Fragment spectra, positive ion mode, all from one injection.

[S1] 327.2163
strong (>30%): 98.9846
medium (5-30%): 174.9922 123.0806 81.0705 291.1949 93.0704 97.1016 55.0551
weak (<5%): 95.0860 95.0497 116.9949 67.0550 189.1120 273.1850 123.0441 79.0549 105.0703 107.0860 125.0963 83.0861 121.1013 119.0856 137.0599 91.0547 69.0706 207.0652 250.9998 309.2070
Ion C18H31O5+, likely [M+H]+ of C18H30O5; structure open. Much of the strong signal is not assigned to this ion. CE 27.5.

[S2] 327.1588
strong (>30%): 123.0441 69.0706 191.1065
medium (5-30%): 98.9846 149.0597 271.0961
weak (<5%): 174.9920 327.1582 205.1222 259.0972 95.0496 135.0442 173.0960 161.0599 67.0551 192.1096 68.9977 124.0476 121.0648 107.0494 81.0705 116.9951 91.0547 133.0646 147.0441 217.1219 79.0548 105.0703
[M+H]+ of C20H22O4; a weak lead is Preglabridin, CC(C)=CCc1c(O)ccc2c1OCC(c1ccc(O)cc1O)C2 or something close to it. Likely class: Isoflavonoids. (p = 0.54). CE 27.5.
Candidates for C20H22O4 [M+H]+, with the chance of each: kazinol U, CC(C)=CCc1c(C2CCc3ccc(O)cc3O2)ccc(O)c1O, p=0.06 | Preglabridin, CC(C)=CCc1c(O)ccc2c1OCC(c1ccc(O)cc1O)C2, p=0.04 | none of these, p=0.90
Peak assignments: 69.0706 C5H9+ | 123.0441 C7H7O2+ | 149.0597 C9H9O2+ | 191.1065 C12H15O2+ | 271.0961 C16H15O4+ (C4H8 lost) | 327.1582 C20H23O4+ (precursor)

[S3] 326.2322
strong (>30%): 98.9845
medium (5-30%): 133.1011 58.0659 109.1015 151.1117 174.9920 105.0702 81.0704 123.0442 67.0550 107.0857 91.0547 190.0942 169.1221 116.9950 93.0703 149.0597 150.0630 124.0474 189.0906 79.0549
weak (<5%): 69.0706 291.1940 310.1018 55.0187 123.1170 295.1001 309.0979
Ion formula probably C18H32NO4+. (p = 0.81). CE 27.5.
Peak assignments: 55.0187 C3H3O+ | 67.0550 C5H7+ | 69.0706 C5H9+ | 79.0549 C6H7+ | 81.0704 C6H9+ | 91.0547 C7H7+ | 93.0703 C7H9+ | 105.0702 C8H9+ | 107.0857 C8H11+ | 109.1015 C8H13+ | 123.0442 C7H7O2+ | 123.1170 C9H15+ | 133.1011 C10H13+ | 149.0597 C9H9O2+ | 151.1117 C10H15O+ | 169.1221 C10H17O2+

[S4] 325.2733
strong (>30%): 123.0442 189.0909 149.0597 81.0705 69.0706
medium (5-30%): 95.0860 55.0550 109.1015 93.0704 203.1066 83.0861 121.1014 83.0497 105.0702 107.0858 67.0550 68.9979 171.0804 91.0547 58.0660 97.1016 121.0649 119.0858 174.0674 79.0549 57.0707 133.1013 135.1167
Ion formula probably C20H37O3+. (p = 0.70). CE 27.5.
Peak assignments: 55.0550 C4H7+ | 57.0707 C4H9+ | 67.0550 C5H7+ | 68.9979 C3HO2+ | 69.0706 C5H9+ | 79.0549 C6H7+ | 81.0705 C6H9+ | 83.0497 C5H7O+ | 83.0861 C6H11+ | 91.0547 C7H7+ | 93.0704 C7H9+ | 95.0860 C7H11+ | 97.1016 C7H13+ | 105.0702 C8H9+ | 107.0858 C8H11+ | 109.1015 C8H13+ | 119.0858 C9H11+ | 121.0649 C8H9O+ | 121.1014 C9H13+ | 123.0442 C7H7O2+ | 133.1013 C10H13+ | 135.1167 C10H15+

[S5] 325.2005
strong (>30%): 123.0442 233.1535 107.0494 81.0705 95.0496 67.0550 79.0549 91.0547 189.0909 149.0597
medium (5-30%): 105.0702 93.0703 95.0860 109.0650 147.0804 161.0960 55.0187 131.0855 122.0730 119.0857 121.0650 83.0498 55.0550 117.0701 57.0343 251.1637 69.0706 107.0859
Ion C18H29O5+, likely [M+H]+ of C18H28O5; structure open. (p = 0.80). CE 27.5.
Peak assignments: 55.0187 C3H3O+ | 55.0550 C4H7+ | 57.0343 C3H5O+ | 67.0550 C5H7+ | 69.0706 C5H9+ | 79.0549 C6H7+ | 81.0705 C6H9+ | 83.0498 C5H7O+ | 91.0547 C7H7+ | 93.0703 C7H9+ | 95.0496 C6H7O+ | 95.0860 C7H11+ | 105.0702 C8H9+ | 107.0494 C7H7O+ | 107.0859 C8H11+ | 109.0650 C7H9O+ | 117.0701 C9H9+ | 119.0857 C9H11+ | 121.0650 C8H9O+ | 122.0730 C8H10O+• | 123.0442 C7H7O2+ | 131.0855 C10H11+ | 147.0804 C10H11O+ | 149.0597 C9H9O2+ | 161.0960 C11H13O+ | 233.1535 C15H21O2+ (C3H8O3 lost) | 251.1637 C15H23O3+ (C3H6O2 lost)

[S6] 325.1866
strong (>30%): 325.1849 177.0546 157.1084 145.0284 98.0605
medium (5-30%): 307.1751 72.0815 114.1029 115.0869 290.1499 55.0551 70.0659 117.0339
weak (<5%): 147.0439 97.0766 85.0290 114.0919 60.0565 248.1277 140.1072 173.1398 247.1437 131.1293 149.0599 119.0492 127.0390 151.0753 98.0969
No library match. Tentative formulas, best first: C15H25N4O4+ (79% of fragment height). If right, neutral C15H24N4O4, [M+H]+. Assuming C15H25N4O4+: main product ions: 290.1499 C15H20N3O3+, 248.1277 C14H18NO3+, 177.0546 C10H9O3+, 157.1084 C6H13N4O+, 147.0439 C9H7O2+, 145.0284 C9H5O2+, 140.1072 C8H14NO+, 117.0339 C8H5O+, 115.0869 C5H11N2O+, 114.1029 C5H12N3+, 114.0919 C6H12NO+, 98.0605 C5H8NO+, 97.0766 C5H9N2+, 85.0290 C4H5O2+, 72.0815 C4H10N+, 70.0659 C4H8N+, 55.0551 C4H7+. CE 27.5.

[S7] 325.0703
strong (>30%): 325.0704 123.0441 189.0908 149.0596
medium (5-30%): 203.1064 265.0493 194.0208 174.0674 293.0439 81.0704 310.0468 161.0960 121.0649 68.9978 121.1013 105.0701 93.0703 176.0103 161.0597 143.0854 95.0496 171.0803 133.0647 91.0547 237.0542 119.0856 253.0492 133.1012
Ion formula probably C18H13O6+. CE 27.5.

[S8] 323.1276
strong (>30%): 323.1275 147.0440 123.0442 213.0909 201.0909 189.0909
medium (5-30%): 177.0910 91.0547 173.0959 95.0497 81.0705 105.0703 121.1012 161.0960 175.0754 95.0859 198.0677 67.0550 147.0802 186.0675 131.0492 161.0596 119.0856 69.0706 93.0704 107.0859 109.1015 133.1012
[M+H]+ of C20H18O4; a weak lead is Neorautenol, CC1(C)C=Cc2cc3c(cc2O1)OCC1c2ccc(O)cc2OC31 or something close to it. (p = 0.51). CE 27.5.
Candidates for C20H18O4 [M+H]+, with the chance of each: Phaseollin, CC1(C)C=Cc2c(ccc3c2OC2c4ccc(O)cc4OCC32)O1, p=0.08 | Neorautenol, CC1(C)C=Cc2cc3c(cc2O1)OCC1c2ccc(O)cc2OC31, p=0.05 | C=C(C)C1Cc2cc3c(cc2O1)OCC1c2ccc(O)cc2OC31, p=0.05 | C=C(C)C1Cc2c(ccc3c2OC2c4ccc(O)cc4OCC32)O1, p=0.05 | Isoneorautenol, CC1(C)C=Cc2cc3c(cc2O1)OC1c2ccc(O)cc2OCC31, p=0.04 | none of these, p=0.73
Peak assignments: 67.0550 C5H7+ | 69.0706 C5H9+ | 81.0705 C6H9+ | 91.0547 C7H7+ | 93.0704 C7H9+ | 95.0497 C6H7O+ | 95.0859 C7H11+ | 105.0703 C8H9+ | 107.0859 C8H11+ | 109.1015 C8H13+ | 119.0856 C9H11+ | 121.1012 C9H13+ | 123.0442 C7H7O2+ | 131.0492 C9H7O+ | 133.1012 C10H13+ | 147.0440 C9H7O2+ | 147.0802 C10H11O+ | 161.0596 C10H9O2+ | 161.0960 C11H13O+ | 173.0959 C12H13O+ | 175.0754 C11H11O2+ | 177.0910 C11H13O2+ | 189.0909 C12H13O2+ | 201.0909 C13H13O2+ | 213.0909 C14H13O2+ | 323.1275 C20H19O4+ (precursor)

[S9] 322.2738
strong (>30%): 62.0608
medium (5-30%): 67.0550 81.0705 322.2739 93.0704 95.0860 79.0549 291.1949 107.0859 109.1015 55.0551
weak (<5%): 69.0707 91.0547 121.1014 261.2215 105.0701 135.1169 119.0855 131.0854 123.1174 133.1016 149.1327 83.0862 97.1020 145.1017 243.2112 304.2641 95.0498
A weak lead: NAE 18:3, C20H35NO2, [M+H]+. (p = 0.97). CE 27.5.
Peak assignments: 55.0551 C4H7+ | 62.0608 C2H8NO+ | 67.0550 C5H7+ | 69.0707 C5H9+ | 79.0549 C6H7+ | 81.0705 C6H9+ | 91.0547 C7H7+ | 93.0704 C7H9+ | 95.0860 C7H11+ | 107.0859 C8H11+ | 109.1015 C8H13+ | 121.1014 C9H13+ | 322.2739 C20H36NO2+ (precursor)

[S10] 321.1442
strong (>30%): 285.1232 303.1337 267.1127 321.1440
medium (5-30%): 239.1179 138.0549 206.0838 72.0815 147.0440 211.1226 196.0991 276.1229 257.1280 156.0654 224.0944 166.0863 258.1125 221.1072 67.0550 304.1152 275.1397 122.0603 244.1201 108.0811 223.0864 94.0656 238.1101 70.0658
[M+H]+ of C16H20N2O5; a weak lead is Cc1ncc(CO)c(Cc2nc(C)c(O)c(CO)c2CO)c1O or something close to it. Likely class: Pyridines and derivatives. (p = 0.51). CE 27.5.
Candidates for C16H20N2O5 [M+H]+, with the chance of each: Cc1ncc(CO)c(Cc2nc(C)c(O)c(CO)c2CO)c1O, p=0.32 | Cc1ncc(CO)c(CO)c1Oc1c(C)ncc(CO)c1CO, p=0.05 | Cc1ncc(Cc2nc(C)c(O)c(CO)c2CO)c(CO)c1O, p=0.04 | none of these, p=0.59
Peak assignments: 67.0550 C5H7+ | 70.0658 C4H8N+ | 72.0815 C4H10N+ | 94.0656 C6H8N+ | 108.0811 C7H10N+ | 122.0603 C7H8NO+ | 138.0549 C7H8NO2+ | 147.0440 C9H7O2+ | 156.0654 C7H10NO3+ | 166.0863 C9H12NO2+ | 196.0991 C13H12N2+• | 206.0838 C14H10N2+• | 211.1226 C14H15N2+ | 221.1072 C15H13N2+ | 223.0864 C14H11N2O+ (C2H10O4 lost) | 224.0944 C14H12N2O+• | 239.1179 C15H15N2O+ (CH6O4 lost) | 257.1280 C15H17N2O2+ (CH2O2 + H2O lost) | 258.1125 C15H16NO3+ (CH5NO2 lost) | 267.1127 C16H15N2O2+ (3 H2O lost) | 275.1397 C15H19N2O3+ (CH2O2 lost) | 276.1229 C15H18NO4+ (CH3NO lost) | 285.1232 C16H17N2O3+ (2 H2O lost) | 303.1337 C16H19N2O4+ (H2O lost) | 321.1440 C16H21N2O5+ (precursor)

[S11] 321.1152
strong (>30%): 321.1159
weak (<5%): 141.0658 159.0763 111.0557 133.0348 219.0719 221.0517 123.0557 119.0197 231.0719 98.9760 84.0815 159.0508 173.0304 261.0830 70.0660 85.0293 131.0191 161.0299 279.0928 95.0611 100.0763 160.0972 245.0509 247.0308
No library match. Formula: undetermined. Fragments with one fitting formula: 159.0763 C6H11N2O3+, 141.0658 C6H9N2O2+, 111.0557 C5H7N2O+, 100.0763 C5H10NO+. CE 27.5.

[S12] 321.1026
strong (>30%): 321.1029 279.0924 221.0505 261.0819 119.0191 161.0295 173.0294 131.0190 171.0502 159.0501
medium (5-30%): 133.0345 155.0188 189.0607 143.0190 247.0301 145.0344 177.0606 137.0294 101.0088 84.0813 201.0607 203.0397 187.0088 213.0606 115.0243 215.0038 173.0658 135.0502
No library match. Formula: undetermined. Mass differences fit C2H2O to 279.0924, C2H4O2 to 261.0819, C5H8O4 to 189.0607, C6H10O5 to 159.0501. Fragments with one fitting formula: 84.0813 C5H10N+. CE 27.5.

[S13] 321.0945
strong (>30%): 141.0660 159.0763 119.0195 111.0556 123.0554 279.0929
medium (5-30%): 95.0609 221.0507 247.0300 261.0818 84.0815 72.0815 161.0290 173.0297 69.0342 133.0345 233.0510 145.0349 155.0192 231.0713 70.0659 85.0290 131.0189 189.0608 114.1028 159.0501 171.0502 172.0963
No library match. Formula: undetermined. Fragments with one fitting formula: 159.0763 C6H11N2O3+, 141.0660 C6H9N2O2+, 123.0554 C6H7N2O+, 114.1028 C5H12N3+, 111.0556 C5H7N2O+, 95.0609 C5H7N2+, 85.0290 C4H5O2+, 84.0815 C5H10N+, 69.0342 C4H5O+. Possible markers: 84.0815 (lysine or pipecolate immonium). CE 27.5.

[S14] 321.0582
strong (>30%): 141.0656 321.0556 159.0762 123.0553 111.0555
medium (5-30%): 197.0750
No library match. Formula: undetermined. Fragments with one fitting formula: 159.0762 C6H11N2O3+, 141.0656 C6H9N2O2+, 123.0553 C6H7N2O+, 111.0555 C5H7N2O+. CE 27.5.

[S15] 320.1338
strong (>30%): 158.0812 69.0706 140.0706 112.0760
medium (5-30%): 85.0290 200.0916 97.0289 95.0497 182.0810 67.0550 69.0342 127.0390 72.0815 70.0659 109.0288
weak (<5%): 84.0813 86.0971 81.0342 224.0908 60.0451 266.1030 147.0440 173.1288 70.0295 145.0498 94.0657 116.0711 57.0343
Ion C13H22NO8+, likely [M+H]+ of C13H21NO8; structure open. (p = 0.85). CE 27.5.
Peak assignments: 67.0550 C5H7+ | 69.0342 C4H5O+ | 69.0706 C5H9+ | 70.0659 C4H8N+ | 72.0815 C4H10N+ | 81.0342 C5H5O+ | 84.0813 C5H10N+ | 85.0290 C4H5O2+ | 86.0971 C5H12N+ | 95.0497 C6H7O+ | 97.0289 C5H5O2+ | 109.0288 C6H5O2+ | 112.0760 C6H10NO+ | 127.0390 C6H7O3+ | 140.0706 C7H10NO2+ | 158.0812 C7H12NO3+ | 182.0810 C9H12NO3+ | 200.0916 C9H14NO4+

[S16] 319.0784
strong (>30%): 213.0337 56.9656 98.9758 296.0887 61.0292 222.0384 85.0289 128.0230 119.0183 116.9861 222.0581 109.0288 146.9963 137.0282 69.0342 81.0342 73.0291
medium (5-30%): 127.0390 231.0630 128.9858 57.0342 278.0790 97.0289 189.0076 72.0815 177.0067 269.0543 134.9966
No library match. Formula: undetermined. Fragments with one fitting formula: 127.0390 C6H7O3+, 109.0288 C6H5O2+, 97.0289 C5H5O2+, 85.0289 C4H5O2+, 81.0342 C5H5O+, 73.0291 C3H5O2+, 72.0815 C4H10N+, 69.0342 C4H5O+. CE 27.5.

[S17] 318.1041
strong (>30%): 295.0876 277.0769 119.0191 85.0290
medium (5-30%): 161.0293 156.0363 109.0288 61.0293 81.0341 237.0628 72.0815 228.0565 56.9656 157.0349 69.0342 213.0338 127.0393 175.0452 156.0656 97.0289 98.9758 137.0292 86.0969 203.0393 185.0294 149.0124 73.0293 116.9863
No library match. Formula: undetermined. Fragments with one fitting formula: 156.0656 C7H10NO3+, 109.0288 C6H5O2+, 97.0289 C5H5O2+, 86.0969 C5H12N+, 85.0290 C4H5O2+, 81.0341 C5H5O+. CE 27.5.

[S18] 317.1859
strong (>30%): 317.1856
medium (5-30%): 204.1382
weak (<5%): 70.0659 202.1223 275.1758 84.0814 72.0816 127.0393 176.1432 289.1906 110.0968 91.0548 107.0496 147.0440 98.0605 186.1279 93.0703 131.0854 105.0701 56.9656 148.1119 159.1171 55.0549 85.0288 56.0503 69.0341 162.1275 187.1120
Ion C18H25N2O3+, likely [M+H]+ of C18H24N2O3; structure open. (p = 0.82). CE 27.5.
Peak assignments: 55.0549 C4H7+ | 56.0503 C3H6N+ | 69.0341 C4H5O+ | 70.0659 C4H8N+ | 72.0816 C4H10N+ | 84.0814 C5H10N+ | 85.0288 C4H5O2+ | 91.0548 C7H7+ | 93.0703 C7H9+ | 98.0605 C5H8NO+ | 105.0701 C8H9+ | 107.0496 C7H7O+ | 110.0968 C7H12N+ | 127.0393 C6H7O3+ | 131.0854 C10H11+ | 147.0440 C9H7O2+ | 148.1119 C10H14N+ | 159.1171 C12H15+ | 162.1275 C11H16N+ | 176.1432 C12H18N+ | 186.1279 C13H16N+ | 187.1120 C13H15O+ | 202.1223 C13H16NO+ | 204.1382 C13H18NO+ | 275.1758 C16H23N2O2+ (C2H2O lost) | 289.1906 C17H25N2O2+ (CO lost) | 317.1856 C18H25N2O3+ (precursor)

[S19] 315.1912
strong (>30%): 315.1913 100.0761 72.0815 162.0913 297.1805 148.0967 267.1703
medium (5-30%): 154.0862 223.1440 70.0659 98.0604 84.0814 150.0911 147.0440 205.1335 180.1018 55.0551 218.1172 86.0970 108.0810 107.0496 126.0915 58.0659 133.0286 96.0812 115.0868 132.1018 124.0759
Ion C15H27N2O5+, likely [M+H]+ of C15H26N2O5; structure open. (p = 0.75). CE 27.5.
Candidates for C15H26N2O5 [M+H]+, with the chance of each: O=C(NC1COC(CN2CCOCC2)C1O)C1CCOCC1, p=0.20 | CN(C)CC1OC2CC(CC(=O)N3CCOCC3)OC2C1O, p=0.18 | none of these, p=0.62
Peak assignments: 55.0551 C4H7+ | 58.0659 C3H8N+ | 70.0659 C4H8N+ | 72.0815 C4H10N+ | 84.0814 C5H10N+ | 86.0970 C5H12N+ | 96.0812 C6H10N+ | 98.0604 C5H8NO+ | 100.0761 C5H10NO+ | 107.0496 C7H7O+ | 108.0810 C7H10N+ | 115.0868 C5H11N2O+ | 124.0759 C7H10NO+ | 126.0915 C7H12NO+ | 132.1018 C6H14NO2+ | 133.0286 C8H5O2+ | 147.0440 C9H7O2+ | 148.0967 C6H14NO3+ | 150.0911 C9H12NO+ | 154.0862 C8H12NO2+ | 162.0913 C10H12NO+ | 180.1018 C10H14NO2+ | 205.1335 C12H17N2O+ | 218.1172 C13H16NO2+ (C2H11NO3 lost) | 223.1440 C12H19N2O2+ (C3H8O3 lost) | 267.1703 C14H23N2O3+ (CH4O2 lost) | 297.1805 C15H25N2O4+ (H2O lost) | 315.1913 C15H27N2O5+ (precursor)

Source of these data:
Species named by the depositors: Ormosia hosiei
Instrument: Q Exactive
Data set: Reference metabolome of Ormosia hosiei, several tissues, redundant spectra removed
